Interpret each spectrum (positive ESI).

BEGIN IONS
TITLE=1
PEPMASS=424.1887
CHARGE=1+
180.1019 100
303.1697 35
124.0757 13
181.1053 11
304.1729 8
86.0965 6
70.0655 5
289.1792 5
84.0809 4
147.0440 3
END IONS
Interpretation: Candidate ion formulas, none certain: C20H30N3O5S+, score 0.12. Small ions: 86.0965 C5H12N+, 70.0655 C4H8N+. Retention time: 2.7 min.

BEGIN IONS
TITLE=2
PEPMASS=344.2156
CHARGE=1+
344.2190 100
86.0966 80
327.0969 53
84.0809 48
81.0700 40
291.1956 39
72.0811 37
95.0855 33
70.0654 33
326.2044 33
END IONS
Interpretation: Losses from the precursor: H2O to 326.2044. Small ions: 95.0855 C7H11+, 86.0966 C5H12N+, 84.0809 C5H10N+, 81.0700 C6H9+, 72.0811 C4H10N+, 70.0654 C4H8N+. Retention time: 2.7 min.

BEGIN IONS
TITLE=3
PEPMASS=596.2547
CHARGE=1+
462.2670 100 C22H40NO9+ loss of C4H6OS2
126.0219 73 C2H8NO3S+
337.2521 65 C24H33O+
463.2702 31
319.2415 31 C24H31+
209.1325 26 C16H17+
227.1433 25 C16H19O+
208.0638 24 C7H14NO4S+
338.2556 18
199.1480 14 C15H19+
END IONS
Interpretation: [M+H]+ of C26H45NO10S2; a weak lead is 3-Sulfocholyltaurine, CC(CCC(=O)NCCS(=O)(=O)O)C1CCC2C3C(O)CC4CC(OS(=O)(=O)O)CCC4(C)C3CC(O)C12C or something close to it. Class: Steroids and steroid derivatives. Retention time: 3.0 min.
Ranked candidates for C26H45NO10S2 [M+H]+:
- 3-Sulfocholyltaurine, CC(CCC(=O)NCCS(=O)(=O)O)C1CCC2C3C(O)CC4CC(OS(=O)(=O)O)CCC4(C)C3CC(O)C12C, p=0.40
- CC(CCC(=O)NCCS(=O)(=O)O)C1CCC2C3C(OS(=O)(=O)O)CC4CC(O)CCC4(C)C3CC(O)C12C, p=0.13
- CC(CCC(=O)NCCS(=O)(=O)O)C1CCC2C3C(OS(=O)(=O)O)C(O)C4CC(O)CCC4(C)C3CCC12C, p=0.06
- something else, p=0.41

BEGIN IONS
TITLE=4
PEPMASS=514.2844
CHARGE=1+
126.0220 100 C2H8NO3S+
353.2477 63 C24H33O2+ loss of C2H11NO5S
86.0965 59 C5H12N+
335.2367 57 C24H31O+ loss of C2H13NO6S
478.2630 48 C26H40NO5S+ loss of 2 H2O
70.0655 34 C4H8N+
72.0811 33 C4H10N+
208.0639 31 C7H14NO4S+
84.0810 25 C5H10N+
496.2728 25 C26H42NO6S+ loss of H2O
END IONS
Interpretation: Ion C26H44NO7S+, likely [M+H]+ of C26H43NO7S; structure open. Class: Steroids and steroid derivatives. Retention time: 2.9 min.
Ranked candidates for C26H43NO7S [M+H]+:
- 7-oxo-taurodeoxycholate, CC(CCC(=O)NCCS(=O)(=O)O)C1CCC2C3C(=O)CC4CC(O)CCC4(C)C3CC(O)C12C, p=0.11
- CC(CCC(=O)NCCS(=O)(=O)O)C1CCC2C3C(=O)C(O)C4CC(O)CCC4(C)C3CCC12C (in silico), p=0.06
- something else, p=0.83

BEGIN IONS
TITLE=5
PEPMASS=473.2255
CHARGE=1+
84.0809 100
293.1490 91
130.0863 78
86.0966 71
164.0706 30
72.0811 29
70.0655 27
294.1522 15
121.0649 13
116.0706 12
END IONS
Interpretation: Small ions: 116.0706 C5H10NO2+, 86.0966 C5H12N+, 84.0809 C5H10N+, 72.0811 C4H10N+, 70.0655 C4H8N+. Retention time: 2.6 min.

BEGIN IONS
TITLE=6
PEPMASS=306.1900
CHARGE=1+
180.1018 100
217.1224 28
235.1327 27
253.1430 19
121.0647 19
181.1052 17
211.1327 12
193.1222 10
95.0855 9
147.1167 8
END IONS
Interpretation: Ion C14H28NO6+, likely [M+NH4]+ of C14H24O6; structure open. Retention time: 2.7 min.

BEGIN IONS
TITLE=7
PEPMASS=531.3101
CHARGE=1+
335.2366 100
478.2622 79 C26H40NO5S+ loss of 2 H2O + NH3
126.0219 79 C2H8NO3S+
460.2517 58 C26H38NO4S+ loss of H9NO3
208.0638 36 C7H14NO4S+
86.0966 32 C5H12N+
110.0713 27
317.2260 26
386.1858 20 C18H30N2O5S+•
156.0769 20
END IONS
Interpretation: [M+NH4]+ of C26H43NO7S; a weak lead is 7-oxo-taurodeoxycholate, CC(CCC(=O)NCCS(=O)(=O)O)C1CCC2C3C(=O)CC4CC(O)CCC4(C)C3CC(O)C12C or something close to it. Class: Steroids and steroid derivatives. Retention time: 3.0 min.
Ranked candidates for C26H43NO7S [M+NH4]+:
- 7-oxo-taurodeoxycholate, CC(CCC(=O)NCCS(=O)(=O)O)C1CCC2C3C(=O)CC4CC(O)CCC4(C)C3CC(O)C12C, p=0.39
- something else, p=0.61

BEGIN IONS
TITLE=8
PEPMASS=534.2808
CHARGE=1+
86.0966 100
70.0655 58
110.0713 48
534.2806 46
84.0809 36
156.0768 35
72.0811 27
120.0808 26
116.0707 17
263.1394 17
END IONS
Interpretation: Candidate ion formulas, none certain: C27H40N3O8+, score 0.29. Small ions: 120.0808 C8H10N+, 116.0707 C5H10NO2+, 86.0966 C5H12N+, 84.0809 C5H10N+, 72.0811 C4H10N+, 70.0655 C4H8N+. Retention time: 2.7 min.

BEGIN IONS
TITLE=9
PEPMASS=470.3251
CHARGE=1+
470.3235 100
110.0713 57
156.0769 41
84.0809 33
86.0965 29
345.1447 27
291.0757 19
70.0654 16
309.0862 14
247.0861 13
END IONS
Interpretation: Small ions: 86.0965 C5H12N+, 84.0809 C5H10N+, 70.0654 C4H8N+. Retention time: 2.8 min.

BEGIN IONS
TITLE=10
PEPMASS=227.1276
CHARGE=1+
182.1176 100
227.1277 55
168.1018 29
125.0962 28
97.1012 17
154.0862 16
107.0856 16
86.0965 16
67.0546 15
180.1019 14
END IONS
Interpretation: Small ions: 107.0856 C8H11+, 97.1012 C7H13+, 86.0965 C5H12N+, 67.0546 C5H7+. Retention time: 2.7 min.

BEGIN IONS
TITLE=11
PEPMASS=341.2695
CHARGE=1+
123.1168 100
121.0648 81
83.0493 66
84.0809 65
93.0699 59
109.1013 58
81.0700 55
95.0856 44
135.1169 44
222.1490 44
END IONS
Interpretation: Small ions: 135.1169 C10H15+, 123.1168 C9H15+, 109.1013 C8H13+, 95.0856 C7H11+, 93.0699 C7H9+, 84.0809 C5H10N+, 81.0700 C6H9+. Retention time: 2.7 min.

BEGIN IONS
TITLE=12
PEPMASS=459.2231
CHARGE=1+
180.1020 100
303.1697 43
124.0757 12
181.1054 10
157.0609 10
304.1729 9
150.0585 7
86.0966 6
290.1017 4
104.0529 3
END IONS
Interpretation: Candidate ion formulas, none certain: C23H31N4O6+, score 0.09. Small ions: 86.0966 C5H12N+. Retention time: 2.8 min.

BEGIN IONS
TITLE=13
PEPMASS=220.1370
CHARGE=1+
125.0961 100 C8H13O+ loss of C2H9NOS
203.1098 97 C10H19O2S+ loss of NH3
97.1012 73 C7H13+ loss of C3H9NO2S
161.1327 28
175.0752 28
143.1068 27 C8H15O2+ loss of C2H7NS
119.0856 25 C9H11+ loss of CH11NO2S
83.0857 24 C6H11+ loss of C4H11NO2S
105.0699 24 C8H9+ loss of C2H13NO2S
81.0701 23 C6H9+ loss of C4H13NO2S
END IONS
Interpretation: The ion is C10H22NO2S+. This scan alone may not settle the call. Retention time: 2.8 min.

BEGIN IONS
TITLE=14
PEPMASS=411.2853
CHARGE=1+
120.0808 100 C8H10N+
70.0655 70 C4H8N+
72.0811 57 C4H10N+
86.0965 41 C5H12N+
393.2731 34 C22H37N2O4+ loss of H2O
217.1371 33
219.1499 29 C13H19N2O+ loss of C9H20O4
87.0917 26 C4H11N2+
84.0809 25 C5H10N+
110.0713 22
END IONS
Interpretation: Ion C22H39N2O5+, likely [M+H]+ of C22H38N2O5; structure open. This scan alone may not settle the call. Retention time: 2.8 min.

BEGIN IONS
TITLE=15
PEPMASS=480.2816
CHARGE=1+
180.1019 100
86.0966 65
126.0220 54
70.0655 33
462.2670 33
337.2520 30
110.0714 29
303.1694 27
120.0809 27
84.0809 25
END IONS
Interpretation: Small ions: 120.0809 C8H10N+, 86.0966 C5H12N+, 84.0809 C5H10N+, 70.0655 C4H8N+. Retention time: 2.8 min.

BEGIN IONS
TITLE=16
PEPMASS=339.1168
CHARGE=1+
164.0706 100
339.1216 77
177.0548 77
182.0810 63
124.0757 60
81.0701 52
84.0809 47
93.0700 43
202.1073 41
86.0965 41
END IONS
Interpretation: Small ions: 93.0700 C7H9+, 86.0965 C5H12N+, 84.0809 C5H10N+, 81.0701 C6H9+. Retention time: 2.8 min.

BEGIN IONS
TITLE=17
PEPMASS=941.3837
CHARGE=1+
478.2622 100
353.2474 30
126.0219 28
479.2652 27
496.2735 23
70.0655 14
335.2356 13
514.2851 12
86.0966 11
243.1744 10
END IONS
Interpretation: Small ions: 86.0966 C5H12N+, 70.0655 C4H8N+. Retention time: 2.9 min.

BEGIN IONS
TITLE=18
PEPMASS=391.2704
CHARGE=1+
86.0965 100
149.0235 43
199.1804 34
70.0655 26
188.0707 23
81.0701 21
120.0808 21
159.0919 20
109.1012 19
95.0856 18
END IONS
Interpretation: Candidate ion formulas, none certain: C21H35N4O3+, score 0.28. Small ions: 120.0808 C8H10N+, 109.1012 C8H13+, 95.0856 C7H11+, 86.0965 C5H12N+, 81.0701 C6H9+, 70.0655 C4H8N+. Retention time: 2.8 min.

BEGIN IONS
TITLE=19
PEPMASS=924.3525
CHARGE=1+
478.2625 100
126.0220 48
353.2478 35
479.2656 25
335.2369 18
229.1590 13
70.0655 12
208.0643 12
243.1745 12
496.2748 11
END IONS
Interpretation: Small ions: 70.0655 C4H8N+. Retention time: 2.9 min.

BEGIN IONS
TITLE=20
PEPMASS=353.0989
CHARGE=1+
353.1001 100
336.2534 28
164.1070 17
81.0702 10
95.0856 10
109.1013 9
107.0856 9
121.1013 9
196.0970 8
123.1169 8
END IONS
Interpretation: Small ions: 123.1169 C9H15+, 109.1013 C8H13+, 107.0856 C8H11+, 95.0856 C7H11+, 81.0702 C6H9+. Retention time: 2.9 min.

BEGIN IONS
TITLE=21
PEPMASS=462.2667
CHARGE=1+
126.0219 100 C2H8NO3S+
337.2522 64 C24H33O+ loss of C2H7NO3S
462.2670 62 precursor
319.2417 34 C24H31+ loss of C2H9NO4S
209.1325 32 C16H17+
208.0638 29 C7H14NO4S+
227.1434 28 C16H19O+
338.2555 19
199.1480 18 C15H19+
213.1637 17 C16H21+
END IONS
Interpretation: Tentative composition C26H40NO4S+. Retention time: 3.0 min.

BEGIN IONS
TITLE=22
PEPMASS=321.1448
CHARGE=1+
285.1229 100 C16H17N2O3+ loss of 2 H2O
133.0648 33 C9H9O+ loss of C7H12N2O4
258.1114 26 C15H16NO3+ loss of CH5NO2
243.1128 20 C14H15N2O2+ loss of C2H6O3
303.1332 20 C16H19N2O4+ loss of H2O
257.1283 18 C15H17N2O2+ loss of CH2O2 + H2O
286.1281 18
146.0600 10 C9H8NO+ loss of C7H13NO4
86.0965 10 C5H12N+
173.0961 9 C12H13O+ loss of C4H8N2O4
END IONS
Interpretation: Tentative composition C16H21N2O5+. Retention time: 2.7 min.

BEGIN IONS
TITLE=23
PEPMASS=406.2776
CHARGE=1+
192.1018 100 C11H14NO2+
282.1333 90
86.0965 76
213.1603 58
123.1168 48 C9H15+
166.0863 47 C9H12NO2+
95.0855 45 C7H11+
81.0701 45 C6H9+
120.0807 44
109.1013 42 C8H13+
END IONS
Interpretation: Tentative composition C20H40NO7+. This scan alone may not settle the call. Retention time: 2.9 min.

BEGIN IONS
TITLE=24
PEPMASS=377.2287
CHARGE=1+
86.0966 100 C5H12N+
120.0808 85 C8H10N+
217.1372 66
323.1963 62 C17H27N2O4+ loss of 3 H2O
70.0655 51 C4H8N+
72.0811 39 C4H10N+
172.1155 33
200.1281 31 C10H18NO3+ loss of C7H15NO4
104.0528 31
164.1070 27 C10H14NO+
END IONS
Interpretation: Ion C17H33N2O7+, likely [M+H]+ of C17H32N2O7; structure open. This scan alone may not settle the call. Retention time: 2.6 min.

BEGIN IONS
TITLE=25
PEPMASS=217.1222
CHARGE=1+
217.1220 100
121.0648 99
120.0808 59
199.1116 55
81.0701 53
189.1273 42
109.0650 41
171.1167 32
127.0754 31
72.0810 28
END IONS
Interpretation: Losses from the precursor: H2O to 199.1116, CO to 189.1273, CH2O2 to 171.1167. Small ions: 171.1167 C13H15+, 81.0701 C6H9+, 72.0810 C4H10N+. Retention time: 2.7 min.

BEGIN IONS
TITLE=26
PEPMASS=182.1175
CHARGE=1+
114.0550 100 C5H8NO2+ loss of C5H8
126.0549 46 C6H8NO2+ loss of C4H8
182.1176 45 precursor
69.0702 29 C5H9+ loss of C5H7NO2
140.0706 14 C7H10NO2+ loss of C3H6
113.9637 13
136.0756 9 C8H10NO+ loss of C2H6O
164.0706 9
84.0445 7 C4H6NO+ loss of C6H10O
98.0600 7 C5H8NO+ loss of C5H8O
END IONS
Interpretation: Ion C10H16NO2+, likely [M+H]+ of C10H15NO2; structure open. Retention time: 2.8 min.

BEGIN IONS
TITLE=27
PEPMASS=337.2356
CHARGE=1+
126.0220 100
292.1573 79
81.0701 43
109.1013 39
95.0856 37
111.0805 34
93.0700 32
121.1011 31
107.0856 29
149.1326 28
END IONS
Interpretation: Small ions: 149.1326 C11H17+, 109.1013 C8H13+, 107.0856 C8H11+, 95.0856 C7H11+, 93.0700 C7H9+, 81.0701 C6H9+. Retention time: 2.9 min.

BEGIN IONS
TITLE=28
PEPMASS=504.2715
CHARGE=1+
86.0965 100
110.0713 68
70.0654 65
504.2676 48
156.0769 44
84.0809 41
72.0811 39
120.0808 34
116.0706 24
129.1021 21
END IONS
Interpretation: Small ions: 120.0808 C8H10N+, 116.0706 C5H10NO2+, 86.0965 C5H12N+, 84.0809 C5H10N+, 72.0811 C4H10N+, 70.0654 C4H8N+. Retention time: 2.7 min.

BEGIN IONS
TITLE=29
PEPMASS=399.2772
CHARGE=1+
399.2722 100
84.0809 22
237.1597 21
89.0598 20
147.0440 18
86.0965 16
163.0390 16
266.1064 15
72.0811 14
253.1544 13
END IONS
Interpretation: Small ions: 89.0598 C4H9O2+, 86.0965 C5H12N+, 84.0809 C5H10N+, 72.0811 C4H10N+. Retention time: 2.7 min.

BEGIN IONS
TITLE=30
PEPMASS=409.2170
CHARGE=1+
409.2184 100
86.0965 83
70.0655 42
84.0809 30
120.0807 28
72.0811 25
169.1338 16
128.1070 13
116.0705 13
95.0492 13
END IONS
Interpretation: Small ions: 120.0807 C8H10N+, 116.0705 C5H10NO2+, 86.0965 C5H12N+, 84.0809 C5H10N+, 72.0811 C4H10N+, 70.0655 C4H8N+. Retention time: 2.7 min.

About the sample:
Species: Mus musculus
MS platform: Q Exactive
Preparation in this study: C18 reversed-phase UHPLC with Thermo Q Exactive, positive polarity LC-MS/MS.
Study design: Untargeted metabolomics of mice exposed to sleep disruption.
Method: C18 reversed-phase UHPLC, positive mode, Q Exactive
Treatment: sleep disruption (group not specified)
Strain: C57BL/6N
Title: ONR MouseStudy
